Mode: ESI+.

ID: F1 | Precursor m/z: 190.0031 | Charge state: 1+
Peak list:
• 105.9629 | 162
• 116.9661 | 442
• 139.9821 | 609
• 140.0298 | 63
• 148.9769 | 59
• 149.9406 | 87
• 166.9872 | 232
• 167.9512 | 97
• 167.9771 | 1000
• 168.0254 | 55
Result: Likely inorganic or metal-containing ion. (p = 0.80). Retention time: 112 s.

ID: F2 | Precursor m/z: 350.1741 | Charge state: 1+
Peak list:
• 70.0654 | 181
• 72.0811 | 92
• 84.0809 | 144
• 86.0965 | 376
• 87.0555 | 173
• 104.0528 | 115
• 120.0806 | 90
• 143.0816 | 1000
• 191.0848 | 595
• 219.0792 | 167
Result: C14H28N3O5S+; most likely C14H27N3O5S as [M+H]+. No structure assigned. Class: Carboxylic acids and derivatives. (p = 0.99). Retention time: 135 s.
Chance of each structure for C14H27N3O5S [M+H]+: Ser-Met-Leu, CSCCC(NC(=O)C(N)CO)C(=O)NC(CC(C)C)C(=O)O 0.20; Ser-Met-Ile, CCC(C)C(NC(=O)C(CCSC)NC(=O)C(N)CO)C(=O)O 0.10; none of these 0.70
Fragment ions: m/z 219.0792 C8H15N2O3S+; m/z 191.0848 C7H15N2O2S+; m/z 143.0816 C6H11N2O2+; m/z 120.0806 C8H10N+; m/z 104.0528 C4H10NS+; m/z 87.0555 C3H7N2O+; m/z 86.0965 C5H12N+; m/z 84.0809 C5H10N+; m/z 72.0811 C4H10N+; m/z 70.0654 C4H8N+

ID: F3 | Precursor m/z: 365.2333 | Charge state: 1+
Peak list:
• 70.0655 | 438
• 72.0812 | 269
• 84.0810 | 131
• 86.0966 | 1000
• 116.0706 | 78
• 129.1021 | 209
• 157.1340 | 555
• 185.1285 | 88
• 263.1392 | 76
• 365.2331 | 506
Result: Candidate ion formulas, none certain: C22H29N4O+ (score 0.57, explains 68%). The first would be C22H28N4O as [M+H]+. If C22H29N4O+: fragment formulas: 157.1340 C8H17N2O+, 129.1021 C6H13N2O+, 86.0966 C5H12N+, 84.0810 C5H10N+, 72.0812 C4H10N+, 70.0655 C4H8N+. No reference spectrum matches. Retention time: 135 s.

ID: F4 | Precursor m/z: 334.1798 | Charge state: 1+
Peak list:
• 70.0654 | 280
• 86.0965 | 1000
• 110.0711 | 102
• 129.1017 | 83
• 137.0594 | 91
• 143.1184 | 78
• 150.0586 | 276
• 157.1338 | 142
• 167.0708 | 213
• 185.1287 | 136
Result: Tentatively Ala-Leu-Met, CSCCC(NC(=O)C(CC(C)C)NC(=O)C(C)N)C(=O)O or a related isomer (C14H27N3O4S, [M+H]+). (p = 0.51). Retention time: 120 s.
Chance of each structure for C14H27N3O4S [M+H]+: Ala-Leu-Met, CSCCC(NC(=O)C(CC(C)C)NC(=O)C(C)N)C(=O)O 0.20; Ala-Ile-Met, CCC(C)C(NC(=O)C(C)N)C(=O)NC(CCSC)C(=O)O 0.12; none of these 0.68
Fragment ions: m/z 185.1287 C9H17N2O2+; m/z 167.0708 C9H11O3+; m/z 157.1338 C8H17N2O+; m/z 150.0586 C5H12NO2S+; m/z 143.1184 C7H15N2O+; m/z 137.0594 C8H9O2+; m/z 129.1017 C6H13N2O+; m/z 110.0711 C5H8N3+; m/z 86.0965 C5H12N+; m/z 70.0654 C4H8N+

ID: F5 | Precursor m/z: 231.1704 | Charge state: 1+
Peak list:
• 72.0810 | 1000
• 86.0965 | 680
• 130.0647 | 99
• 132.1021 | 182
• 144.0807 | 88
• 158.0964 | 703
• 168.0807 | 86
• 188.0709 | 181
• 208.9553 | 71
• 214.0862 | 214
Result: C11H23N2O3+; most likely C11H22N2O3 as [M+H]+. No structure assigned. Class: Carboxylic acids and derivatives. (p = 0.95). Retention time: 106 s.
Chance of each structure for C11H22N2O3 [M+H]+: Valylleucine, CC(C)CC(NC(=O)C(N)C(C)C)C(=O)O 0.20; ValylIsoleucine, CCC(C)C(NC(=O)C(N)C(C)C)C(=O)O 0.08; 2-(5-aminopentanoylamino)-4-methylpentanoic acid, CC(C)CC(NC(=O)CCCCN)C(=O)O 0.05; none of these 0.67
Fragment ions: m/z 132.1021 C6H14NO2+; m/z 86.0965 C5H12N+; m/z 72.0810 C4H10N+

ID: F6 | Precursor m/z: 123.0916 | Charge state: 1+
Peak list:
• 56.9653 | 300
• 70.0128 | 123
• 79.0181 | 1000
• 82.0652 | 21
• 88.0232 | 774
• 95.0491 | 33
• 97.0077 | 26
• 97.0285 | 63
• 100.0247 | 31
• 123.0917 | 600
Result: Best ion formula, uncertain: C7H11N2+. The call may need more than this one scan. Some main peaks are unassigned, so the spectrum may be mixed. Retention time: 90 s.

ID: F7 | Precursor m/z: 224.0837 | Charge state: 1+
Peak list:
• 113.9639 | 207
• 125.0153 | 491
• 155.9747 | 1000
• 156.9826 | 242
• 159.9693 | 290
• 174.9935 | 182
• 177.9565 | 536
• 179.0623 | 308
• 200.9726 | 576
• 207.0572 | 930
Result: Composition C12H15ClNO+; not identified further. Some main peaks are unassigned, so the spectrum may be mixed. Retention time: 142 s.

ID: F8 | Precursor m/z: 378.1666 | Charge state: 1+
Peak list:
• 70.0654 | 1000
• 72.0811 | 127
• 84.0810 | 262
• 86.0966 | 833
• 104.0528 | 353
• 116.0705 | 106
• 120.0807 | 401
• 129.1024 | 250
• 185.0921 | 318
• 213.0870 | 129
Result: [M+H]+ of C18H23N3O6; probably Pro-Asp-Phe, O=C(O)CC(NC(=O)C1CCCN1)C(=O)NC(Cc1ccccc1)C(=O)O or a near isomer. (p = 0.73). Retention time: 136 s.
Chance of each structure for C18H23N3O6 [M+H]+: Pro-Asp-Phe, O=C(O)CC(NC(=O)C1CCCN1)C(=O)NC(Cc1ccccc1)C(=O)O 0.73; none of these 0.27
Fragment ions: m/z 213.0870 C9H13N2O4+; m/z 185.0921 C8H13N2O3+; m/z 129.1024 C6H13N2O+; m/z 120.0807 C8H10N+; m/z 116.0705 C5H10NO2+; m/z 86.0966 C5H12N+; m/z 84.0810 C5H10N+; m/z 72.0811 C4H10N+; m/z 70.0654 C4H8N+

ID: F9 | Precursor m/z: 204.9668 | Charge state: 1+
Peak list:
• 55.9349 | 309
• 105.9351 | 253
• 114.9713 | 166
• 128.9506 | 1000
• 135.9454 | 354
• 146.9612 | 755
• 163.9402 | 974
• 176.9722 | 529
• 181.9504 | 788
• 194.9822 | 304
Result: Likely inorganic or metal-containing ion. (p = 0.80). Retention time: 97 s.

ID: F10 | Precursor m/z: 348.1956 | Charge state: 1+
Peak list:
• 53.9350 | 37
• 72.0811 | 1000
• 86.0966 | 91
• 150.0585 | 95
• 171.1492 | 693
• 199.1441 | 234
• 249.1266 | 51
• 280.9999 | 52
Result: Tentatively Val-Val-Met, CSCCC(NC(=O)C(NC(=O)C(N)C(C)C)C(C)C)C(=O)O or a related isomer (C15H29N3O4S, [M+H]+). (p = 0.54). Retention time: 87 s.
Chance of each structure for C15H29N3O4S [M+H]+: Val-Val-Met, CSCCC(NC(=O)C(NC(=O)C(N)C(C)C)C(C)C)C(=O)O 0.54; none of these 0.46
Fragment ions: m/z 249.1266 C10H21N2O3S+; m/z 199.1441 C10H19N2O2+; m/z 171.1492 C9H19N2O+; m/z 150.0585 C5H12NO2S+; m/z 86.0966 C5H12N+; m/z 72.0811 C4H10N+

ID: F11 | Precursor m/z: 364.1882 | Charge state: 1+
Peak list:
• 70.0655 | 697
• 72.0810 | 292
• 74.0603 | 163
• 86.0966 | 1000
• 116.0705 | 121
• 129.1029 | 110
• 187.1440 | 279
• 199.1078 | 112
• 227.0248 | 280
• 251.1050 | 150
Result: C15H30N3O5S+; most likely C15H29N3O5S as [M+H]+. No structure assigned. A better scan would help confirm this. (p = 0.75). Retention time: 126 s.
Fragment ions: m/z 251.1050 C9H19N2O4S+; m/z 199.1078 C9H15N2O3+; m/z 187.1440 C9H19N2O2+; m/z 129.1029 C6H13N2O+; m/z 116.0705 C5H10NO2+; m/z 86.0966 C5H12N+; m/z 74.0603 C3H8NO+; m/z 72.0810 C4H10N+; m/z 70.0655 C4H8N+

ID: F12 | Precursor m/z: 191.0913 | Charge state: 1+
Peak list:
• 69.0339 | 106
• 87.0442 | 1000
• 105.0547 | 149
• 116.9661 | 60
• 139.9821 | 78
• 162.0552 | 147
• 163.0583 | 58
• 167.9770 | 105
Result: Best ion formula, uncertain: C8H15O5+. The call may need more than this one scan. (p = 0.84). Retention time: 89 s.
Chance of each structure for C8H14O5 [M+H]+: CC(O)CC(=O)OC(C)CC(=O)O 0.19; none of these 0.81
Fragment ions: m/z 105.0547 C4H9O3+; m/z 87.0442 C4H7O2+; m/z 69.0339 C4H5O+

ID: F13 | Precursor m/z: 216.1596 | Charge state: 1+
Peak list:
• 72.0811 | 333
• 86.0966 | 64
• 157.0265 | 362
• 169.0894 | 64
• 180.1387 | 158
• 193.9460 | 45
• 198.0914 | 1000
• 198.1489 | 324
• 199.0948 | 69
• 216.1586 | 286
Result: C11H22NO3+; most likely C11H21NO3 as [M+H]+. No structure assigned. Some main peaks are unassigned, so the spectrum may be mixed. Retention time: 117 s.

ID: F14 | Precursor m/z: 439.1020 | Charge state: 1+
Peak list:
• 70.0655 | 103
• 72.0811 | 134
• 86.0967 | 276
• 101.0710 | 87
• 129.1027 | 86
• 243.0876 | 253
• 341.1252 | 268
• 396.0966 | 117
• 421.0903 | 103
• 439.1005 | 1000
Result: Tentatively Cc1cc2nc3c(O)nc(=O)nc-3n(CC(O)C(O)C3COP(=O)(O)O3)c2cc1C (C17H19N4O8P, [M+H]+). A better scan would help confirm this. (p = 0.54). Retention time: 131 s.
Chance of each structure for C17H19N4O8P [M+H]+: Cc1cc2nc3c(O)nc(=O)nc-3n(CC(O)C(O)C3COP(=O)(O)O3)c2cc1C 0.54; none of these 0.46
Fragment ions: m/z 439.1005 precursor; m/z 421.0903 C17H18N4O7P+; m/z 396.0966 C16H19N3O7P+; m/z 341.1252 C17H17N4O4+; m/z 243.0876 C12H11N4O2+; m/z 129.1027 C6H13N2O+; m/z 101.0710 C4H9N2O+; m/z 86.0967 C5H12N+; m/z 72.0811 C4H10N+; m/z 70.0655 C4H8N+

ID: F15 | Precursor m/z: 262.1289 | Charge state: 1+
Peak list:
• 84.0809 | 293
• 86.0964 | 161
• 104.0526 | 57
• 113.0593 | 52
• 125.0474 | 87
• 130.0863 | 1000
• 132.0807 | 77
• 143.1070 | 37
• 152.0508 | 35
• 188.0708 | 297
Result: Best ion formula, uncertain: C11H20NO6+. (p = 0.51). Retention time: 86 s.
Fragment ions: m/z 132.0807 C9H10N+; m/z 130.0863 C6H12NO2+; m/z 113.0593 C6H9O2+; m/z 86.0964 C5H12N+; m/z 84.0809 C5H10N+

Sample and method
Species: Rattus norvegicus
Instrument: maXis
Sample: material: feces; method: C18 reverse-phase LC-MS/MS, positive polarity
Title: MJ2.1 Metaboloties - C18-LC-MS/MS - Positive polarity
